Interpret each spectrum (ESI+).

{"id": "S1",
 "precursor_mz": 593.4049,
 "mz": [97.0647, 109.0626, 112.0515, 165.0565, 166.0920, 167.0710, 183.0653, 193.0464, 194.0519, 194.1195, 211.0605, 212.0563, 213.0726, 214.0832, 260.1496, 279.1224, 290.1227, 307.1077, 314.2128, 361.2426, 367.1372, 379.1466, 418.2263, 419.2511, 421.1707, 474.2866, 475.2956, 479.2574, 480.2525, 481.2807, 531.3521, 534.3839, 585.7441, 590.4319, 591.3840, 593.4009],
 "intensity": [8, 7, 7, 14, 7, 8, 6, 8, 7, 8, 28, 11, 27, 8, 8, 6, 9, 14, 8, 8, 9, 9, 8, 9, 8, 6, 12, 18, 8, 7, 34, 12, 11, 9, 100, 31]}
Ion formula probably C32H58NaO8+. This scan alone may not settle the call. Retention 441 s.

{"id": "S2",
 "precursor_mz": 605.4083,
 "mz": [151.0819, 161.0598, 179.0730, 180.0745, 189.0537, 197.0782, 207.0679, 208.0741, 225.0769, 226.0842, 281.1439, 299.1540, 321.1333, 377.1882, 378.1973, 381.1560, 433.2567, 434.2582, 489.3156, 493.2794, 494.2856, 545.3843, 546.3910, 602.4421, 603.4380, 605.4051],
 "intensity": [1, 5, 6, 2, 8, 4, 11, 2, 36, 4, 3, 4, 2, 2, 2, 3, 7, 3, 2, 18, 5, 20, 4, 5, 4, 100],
 "label": ["", "C10H9O2+", "", "", "", "C8H14NaO4+", "", "", "C11H13O5+", "", "", "", "", "", "", "C17H26NaO8+", "C23H38NaO6+", "", "C27H46NaO6+", "C25H42NaO8+", "", "", "", "", "", "C33H58NaO8+ (precursor)"]}
Ion formula probably C33H58NaO8+. Retention 442 s.

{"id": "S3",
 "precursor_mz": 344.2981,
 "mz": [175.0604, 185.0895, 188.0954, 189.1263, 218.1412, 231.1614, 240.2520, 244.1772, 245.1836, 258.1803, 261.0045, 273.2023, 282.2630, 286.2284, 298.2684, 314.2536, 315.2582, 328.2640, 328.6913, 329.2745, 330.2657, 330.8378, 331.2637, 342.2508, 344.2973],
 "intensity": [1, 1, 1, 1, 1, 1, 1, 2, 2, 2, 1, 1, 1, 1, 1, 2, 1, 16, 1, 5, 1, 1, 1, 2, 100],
 "label": ["", "", "", "C13H17O+", "", "", "", "", "", "", "", "", "", "", "", "", "", "C22H34NO+ (CH4 lost)", "", "", "", "", "", "", "C23H38NO+ (precursor)"]}
Ion formula probably C23H38NO+. This scan alone may not settle the call. Retention 443 s.

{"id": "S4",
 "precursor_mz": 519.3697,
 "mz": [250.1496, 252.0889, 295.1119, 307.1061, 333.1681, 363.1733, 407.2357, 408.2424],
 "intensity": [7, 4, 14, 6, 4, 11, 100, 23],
 "label": ["", "", "C13H20NaO6+", "", "C17H26NaO5+", "", "C21H36NaO6+", ""]}
Likely formula C29H52O6 ([M+Na]+, ion C29H52NaO6+). This scan alone may not settle the call. Retention 446 s.

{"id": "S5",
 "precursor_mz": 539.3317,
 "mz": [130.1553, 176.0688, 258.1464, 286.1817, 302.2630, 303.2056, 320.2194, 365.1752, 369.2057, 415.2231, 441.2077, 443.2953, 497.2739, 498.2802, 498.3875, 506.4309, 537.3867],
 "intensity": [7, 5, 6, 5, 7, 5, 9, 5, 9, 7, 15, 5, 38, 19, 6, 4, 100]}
Ion formula probably C31H49NaO4P+. Another ion of the same compound would help confirm this. Some main peaks are unassigned, so the spectrum may be mixed. Retention 446 s.

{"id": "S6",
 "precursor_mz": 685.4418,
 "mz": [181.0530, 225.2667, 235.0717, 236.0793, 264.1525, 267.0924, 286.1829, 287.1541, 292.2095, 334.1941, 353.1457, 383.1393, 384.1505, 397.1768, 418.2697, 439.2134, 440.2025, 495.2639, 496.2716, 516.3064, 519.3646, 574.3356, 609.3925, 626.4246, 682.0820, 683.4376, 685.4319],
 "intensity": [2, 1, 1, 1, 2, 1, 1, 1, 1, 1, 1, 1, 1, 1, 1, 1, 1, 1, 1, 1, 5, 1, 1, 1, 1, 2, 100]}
Ion formula probably C42H63NaO4P+. Another ion of the same compound would help confirm this. Retention 448 s.

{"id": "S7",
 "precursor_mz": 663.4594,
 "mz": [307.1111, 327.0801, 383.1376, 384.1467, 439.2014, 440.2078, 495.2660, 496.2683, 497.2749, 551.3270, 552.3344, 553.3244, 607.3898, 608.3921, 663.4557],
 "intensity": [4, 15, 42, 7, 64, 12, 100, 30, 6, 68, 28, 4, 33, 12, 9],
 "label": ["", "", "C22H24O4P+", "", "C26H32O4P+", "", "C30H40O4P+", "", "", "C34H48O4P+", "", "", "C38H56O4P+ (C4H8 lost)", "", "C42H64O4P+ (precursor)"]}
Ion formula probably C42H64O4P+. This scan alone may not settle the call. Retention 450 s.
Ranked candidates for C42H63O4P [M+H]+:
- Tris(2,4-di-tert-butylphenyl)phosphate, CC(C)(C)c1ccc(OP(=O)(Oc2ccc(C(C)(C)C)cc2C(C)(C)C)Oc2ccc(C(C)(C)C)cc2C(C)(C)C)c(C(C)(C)C)c1 (0.26)
- tris(2,5-ditert-butylphenyl) phosphate, CC(C)(C)c1ccc(C(C)(C)C)c(OP(=O)(Oc2cc(C(C)(C)C)ccc2C(C)(C)C)Oc2cc(C(C)(C)C)ccc2C(C)(C)C)c1 (0.04)
- tris(2,3-ditert-butylphenyl) phosphate, CC(C)(C)c1cccc(OP(=O)(Oc2cccc(C(C)(C)C)c2C(C)(C)C)Oc2cccc(C(C)(C)C)c2C(C)(C)C)c1C(C)(C)C (0.03)
- other (0.67)

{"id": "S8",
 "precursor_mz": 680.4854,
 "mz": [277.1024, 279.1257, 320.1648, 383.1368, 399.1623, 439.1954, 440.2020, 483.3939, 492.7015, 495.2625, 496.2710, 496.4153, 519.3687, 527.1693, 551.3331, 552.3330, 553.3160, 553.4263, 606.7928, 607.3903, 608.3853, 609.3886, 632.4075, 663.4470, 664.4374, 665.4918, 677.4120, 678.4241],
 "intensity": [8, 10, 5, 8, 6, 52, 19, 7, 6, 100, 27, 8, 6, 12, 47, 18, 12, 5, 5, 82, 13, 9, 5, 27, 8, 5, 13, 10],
 "label": ["C22H13+", "", "", "C22H24O4P+", "", "", "C25H31NO4P+", "", "", "C30H40O4P+", "", "", "", "", "C34H48O4P+", "", "", "", "", "C38H56O4P+ (C4H11N lost)", "C37H55NO4P+ (C5H12 lost)", "", "", "C42H64O4P+ (NH3 lost)", "", "", "", ""]}
[M+NH4]+ of C42H63O4P, probably Tris(2,4-di-tert-butylphenyl)phosphate, CC(C)(C)c1ccc(OP(=O)(Oc2ccc(C(C)(C)C)cc2C(C)(C)C)Oc2ccc(C(C)(C)C)cc2C(C)(C)C)c(C(C)(C)C)c1. Class: Organic phosphoric acids and derivatives. Retention 451 s.
Ranked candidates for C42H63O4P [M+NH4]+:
- Tris(2,4-di-tert-butylphenyl)phosphate, CC(C)(C)c1ccc(OP(=O)(Oc2ccc(C(C)(C)C)cc2C(C)(C)C)Oc2ccc(C(C)(C)C)cc2C(C)(C)C)c(C(C)(C)C)c1 (0.82)
- other (0.18)

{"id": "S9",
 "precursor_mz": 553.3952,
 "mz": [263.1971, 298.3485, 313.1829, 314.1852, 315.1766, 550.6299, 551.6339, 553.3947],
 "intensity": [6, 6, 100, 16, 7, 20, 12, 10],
 "label": ["C15H28NaO2+", "", "", "", "", "", "", "C30H58NaO5S+ (precursor)"]}
Ion formula probably C30H58NaO5S+. Retention 465 s.
Ranked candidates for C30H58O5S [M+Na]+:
- Didodecyl 3,3'-sulphinylbispropionate, CCCCCCCCCCCCOC(=O)CC[S+]([O-])CCC(=O)OCCCCCCCCCCCC (0.37)
- other (0.63)

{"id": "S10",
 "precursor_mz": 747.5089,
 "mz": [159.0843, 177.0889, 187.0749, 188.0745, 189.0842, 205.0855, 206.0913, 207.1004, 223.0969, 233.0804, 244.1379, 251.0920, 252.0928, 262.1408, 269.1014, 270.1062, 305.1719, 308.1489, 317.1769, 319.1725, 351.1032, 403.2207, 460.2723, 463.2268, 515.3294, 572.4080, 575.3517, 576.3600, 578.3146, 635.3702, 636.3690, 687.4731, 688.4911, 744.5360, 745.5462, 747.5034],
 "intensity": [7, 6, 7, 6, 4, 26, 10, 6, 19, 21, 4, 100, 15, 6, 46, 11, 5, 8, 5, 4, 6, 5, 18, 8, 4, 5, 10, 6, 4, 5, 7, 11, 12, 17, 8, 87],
 "label": ["", "C11H13O2+", "C12H11O2+", "", "", "C12H13O3+", "", "C12H15O3+", "C12H15O4+", "C13H13O4+", "", "C13H15O5+", "", "", "C13H17O6+", "", "C18H25O4+", "", "C19H25O4+", "", "", "", "", "", "", "", "C33H51O8+", "", "", "", "", "", "", "", "", "C43H71O10+ (precursor)"]}
Ion formula probably C43H71O10+. This scan alone may not settle the call. Retention 469 s.

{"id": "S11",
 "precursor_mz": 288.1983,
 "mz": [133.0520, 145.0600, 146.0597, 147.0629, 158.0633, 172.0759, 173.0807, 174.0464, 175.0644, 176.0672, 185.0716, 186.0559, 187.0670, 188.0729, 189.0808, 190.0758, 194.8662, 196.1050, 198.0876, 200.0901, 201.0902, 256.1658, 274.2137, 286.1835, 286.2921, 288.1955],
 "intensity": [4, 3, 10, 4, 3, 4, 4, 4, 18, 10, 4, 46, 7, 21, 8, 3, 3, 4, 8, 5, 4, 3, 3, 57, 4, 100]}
Reads as calcium adduct ion (CaC17H30N+). Retention 473 s.

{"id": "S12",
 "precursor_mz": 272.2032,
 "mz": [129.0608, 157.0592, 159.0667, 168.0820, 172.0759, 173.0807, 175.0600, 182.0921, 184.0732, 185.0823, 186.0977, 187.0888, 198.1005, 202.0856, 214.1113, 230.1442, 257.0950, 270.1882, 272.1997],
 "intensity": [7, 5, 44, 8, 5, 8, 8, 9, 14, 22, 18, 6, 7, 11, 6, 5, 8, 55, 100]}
Ion formula probably C18H26NO+. This scan alone may not settle the call. Retention 474 s.

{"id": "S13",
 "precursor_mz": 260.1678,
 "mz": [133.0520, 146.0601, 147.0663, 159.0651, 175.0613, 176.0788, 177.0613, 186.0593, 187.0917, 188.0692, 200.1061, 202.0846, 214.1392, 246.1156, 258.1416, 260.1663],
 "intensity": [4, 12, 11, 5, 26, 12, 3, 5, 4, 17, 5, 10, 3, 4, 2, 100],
 "label": ["", "C9H8NO+", "", "", "", "", "", "", "", "C11H10NO2+ (C5H12 lost)", "C13H14NO+ (C3H8O lost)", "C12H12NO2+ (C4H10 lost)", "", "", "", "C16H22NO2+ (precursor)"]}
[M+H]+ of C16H21NO2; best candidate, uncertain: 2-heptyl-3-hydroxy-4(1H)-Quinolone, CCCCCCCc1nc2ccccc2c(O)c1O. Retention 475 s.
Ranked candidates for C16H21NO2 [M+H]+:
- 2-heptyl-3-hydroxy-4(1H)-Quinolone, CCCCCCCc1nc2ccccc2c(O)c1O (0.52)
- other (0.48)

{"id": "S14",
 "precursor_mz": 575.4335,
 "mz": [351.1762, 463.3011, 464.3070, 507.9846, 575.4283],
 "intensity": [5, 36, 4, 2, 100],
 "label": ["C17H28NaO6+", "C25H44NaO6+", "", "", "C33H60NaO6+ (precursor)"]}
Likely formula C33H60O6 ([M+Na]+, ion C33H60NaO6+). Retention 488 s.
Ranked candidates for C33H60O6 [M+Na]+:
- tris(2-ethylhexyl) cyclohexane-1,2,4-tricarboxylate, CCCCC(CC)COC(=O)C1CCC(C(=O)OCC(CC)CCCC)C(C(=O)OCC(CC)CCCC)C1 (0.30)
- tris(2-ethylhexyl) cyclohexane-1,3,5-tricarboxylate, CCCCC(CC)COC(=O)C1CC(C(=O)OCC(CC)CCCC)CC(C(=O)OCC(CC)CCCC)C1 (0.10)
- tris(2-ethylhexyl) cyclohexane-1,2,3-tricarboxylate, CCCCC(CC)COC(=O)C1CCCC(C(=O)OCC(CC)CCCC)C1C(=O)OCC(CC)CCCC (0.04)
- tris(6-methylheptyl) cyclohexane-1,2,4-tricarboxylate, CC(C)CCCCCOC(=O)C1CCC(C(=O)OCCCCCC(C)C)C(C(=O)OCCCCCC(C)C)C1 (0.03)
- other (0.53)

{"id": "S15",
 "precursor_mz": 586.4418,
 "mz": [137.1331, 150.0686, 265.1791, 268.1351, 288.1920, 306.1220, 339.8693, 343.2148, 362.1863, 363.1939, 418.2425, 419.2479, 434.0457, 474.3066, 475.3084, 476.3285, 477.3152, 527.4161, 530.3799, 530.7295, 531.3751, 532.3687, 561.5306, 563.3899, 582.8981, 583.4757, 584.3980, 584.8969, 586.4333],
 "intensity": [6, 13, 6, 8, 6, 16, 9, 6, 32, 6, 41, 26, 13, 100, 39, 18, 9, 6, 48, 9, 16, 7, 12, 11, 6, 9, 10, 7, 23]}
Ion formula probably C36H61NO3P+. This scan alone may not settle the call. Some main peaks are unassigned, so the spectrum may be mixed. Retention 490 s.

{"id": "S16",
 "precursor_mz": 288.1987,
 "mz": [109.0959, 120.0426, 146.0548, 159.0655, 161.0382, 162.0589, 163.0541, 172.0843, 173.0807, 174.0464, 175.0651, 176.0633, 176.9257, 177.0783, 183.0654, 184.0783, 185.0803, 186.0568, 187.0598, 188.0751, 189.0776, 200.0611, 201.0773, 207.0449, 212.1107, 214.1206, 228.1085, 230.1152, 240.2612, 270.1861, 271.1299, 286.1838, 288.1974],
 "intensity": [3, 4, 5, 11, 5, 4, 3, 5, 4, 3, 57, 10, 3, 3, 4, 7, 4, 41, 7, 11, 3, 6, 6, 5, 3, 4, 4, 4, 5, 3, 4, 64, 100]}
Reads as calcium adduct ion (CaC17H30N+). Retention 504 s.

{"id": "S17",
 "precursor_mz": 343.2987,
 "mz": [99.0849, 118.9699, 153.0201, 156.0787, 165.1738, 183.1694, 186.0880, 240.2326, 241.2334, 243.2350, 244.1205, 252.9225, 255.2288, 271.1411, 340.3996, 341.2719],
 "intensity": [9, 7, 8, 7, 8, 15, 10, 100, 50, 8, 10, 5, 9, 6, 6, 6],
 "label": ["", "", "", "", "", "", "", "C15H30NO+", "", "", "", "", "C16H31O2+ (C3H8N2O lost)", "", "", ""]}
Ion formula probably C19H39N2O3+. This scan alone may not settle the call. Retention 511 s.

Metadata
Sample origin: Pseudomonas aeruginosa
Instrument: microTOF LC
Sample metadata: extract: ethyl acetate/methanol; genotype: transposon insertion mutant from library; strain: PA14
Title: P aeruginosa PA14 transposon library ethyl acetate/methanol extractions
